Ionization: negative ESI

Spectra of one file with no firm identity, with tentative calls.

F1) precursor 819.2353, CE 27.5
59.0138 76 C2H3O2-
65.0032 162 C4HO-
71.0138 42 C3H3O2-
83.0138 63 C4H3O2-
89.0244 32
107.0139 226
125.0245 44 C6H5O3-
135.0452 643 C8H7O2-
151.0037 999
175.0034 48
285.0401 69 C15H9O6-
287.0560 609 C15H11O6-
301.0715 106 C16H13O6-
517.1559 73 C22H29O14-
819.2358 190 precursor
Call: Tentative composition C38H43O20-. Confidence 0.85.

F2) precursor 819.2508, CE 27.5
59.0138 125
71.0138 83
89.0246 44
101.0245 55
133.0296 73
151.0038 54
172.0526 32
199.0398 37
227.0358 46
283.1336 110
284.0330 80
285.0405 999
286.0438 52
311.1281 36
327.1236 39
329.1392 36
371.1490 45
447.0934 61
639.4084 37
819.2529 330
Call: By mass alone: 101.0245 C4H5O3-, 71.0138 C3H3O2-, 59.0138 C2H3O2-.

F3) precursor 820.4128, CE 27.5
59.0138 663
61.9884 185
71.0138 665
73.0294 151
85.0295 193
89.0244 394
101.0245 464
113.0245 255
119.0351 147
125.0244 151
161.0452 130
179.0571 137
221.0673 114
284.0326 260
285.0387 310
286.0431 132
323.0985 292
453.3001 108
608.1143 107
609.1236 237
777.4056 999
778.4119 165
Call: By mass alone: 125.0244 C6H5O3-, 119.0351 C4H7O4-, 113.0245 C5H5O3-, 101.0245 C4H5O3-, 89.0244 C3H5O3-, 85.0295 C4H5O2-, 73.0294 C3H5O2-, 71.0138 C3H3O2-, 59.0138 C2H3O2-.
